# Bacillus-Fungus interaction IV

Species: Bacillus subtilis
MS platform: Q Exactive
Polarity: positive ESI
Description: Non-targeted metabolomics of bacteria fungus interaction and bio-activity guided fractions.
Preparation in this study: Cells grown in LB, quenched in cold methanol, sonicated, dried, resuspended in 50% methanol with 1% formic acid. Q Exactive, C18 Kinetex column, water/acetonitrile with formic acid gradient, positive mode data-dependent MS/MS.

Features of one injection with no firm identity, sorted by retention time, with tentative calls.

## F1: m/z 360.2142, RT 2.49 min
**major [>30%]** 86.097 [C5H12N+] 201.123 [C9H17N2O3+]
**moderate [10-30%]** 229.119 [C10H17N2O4+]
**minor [<10%]** 84.081 88.040 129.102 [C6H13N2O+] 132.102 [C6H14NO2+] 138.092 141.102 [C7H13N2O+] 156.102 [C8H14NO2+] 183.113 [C9H15N2O2+] 184.097
Interpretation: Tentatively Asp-Leu-Ile, CCC(C)C(NC(=O)C(CC(C)C)NC(=O)C(N)CC(=O)O)C(=O)O or a related isomer (C16H29N3O6, [M+H]+). Class: Polypeptides. (p = 0.52).
Structure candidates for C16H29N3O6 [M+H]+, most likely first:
- Asp-Ile-Ile, CCC(C)C(NC(=O)C(NC(=O)C(N)CC(=O)O)C(C)CC)C(=O)O (0.11)
- Asp-Leu-Ile, CCC(C)C(NC(=O)C(CC(C)C)NC(=O)C(N)CC(=O)O)C(=O)O (0.08)
- Asp-Leu-Leu, CC(C)CC(NC(=O)C(CC(C)C)NC(=O)C(N)CC(=O)O)C(=O)O (0.07)
- Asp-Ile-Leu, CCC(C)C(NC(=O)C(N)CC(=O)O)C(=O)NC(CC(C)C)C(=O)O (0.07)
- none of these (0.67)

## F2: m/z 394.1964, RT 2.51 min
**major [>30%]** 86.097 [C5H12N+] 229.119 [C10H17N2O4+]
**moderate [10-30%]** 120.081 [C8H10N+] 166.086 [C9H12NO2+] 183.113 [C9H15N2O2+] 201.123 [C9H17N2O3+] 235.108 [C12H15N2O3+] 281.113 [C13H17N2O5+]
**minor [<10%]** 136.076 [C8H10NO+] 175.087 235.144 [C13H19N2O2+] 246.076 [C13H12NO4+] 247.111 [C18H15O+] 263.103 [C13H15N2O4+]
Interpretation: Ion C19H28N3O6+, likely [M+H]+ of C19H27N3O6; structure open. (p = 1.00).
Structure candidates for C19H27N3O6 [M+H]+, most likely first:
- Ile-Asp-Phe, CCC(C)C(N)C(=O)NC(CC(=O)O)C(=O)NC(Cc1ccccc1)C(=O)O (0.30)
- Leu-Asp-Phe, CC(C)CC(N)C(=O)NC(CC(=O)O)C(=O)NC(Cc1ccccc1)C(=O)O (0.12)
- none of these (0.58)

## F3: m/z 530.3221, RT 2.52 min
**major [>30%]** 86.097 [C5H12N+] 129.102 [C6H13N2O+] 171.113 [C8H15N2O2+] 185.165 [C10H21N2O+] 201.123 [C9H17N2O3+] 229.119 [C10H17N2O4+] 231.098 [C9H15N2O5+] 530.317 [C24H44N5O8+ (precursor)]
**moderate [10-30%]** 143.119 [C7H15N2O+] 186.124 [C8H16N3O2+] 203.139 [C9H19N2O3+] 213.160 [C11H21N2O2+] 215.139 [C10H19N2O3+] 328.187 [C15H26N3O5+]
Interpretation: Ion C24H44N5O8+, likely [M+H]+ of C24H43N5O8; structure open. Class: Polypeptides. This scan alone may not settle the call. (p = 0.88)
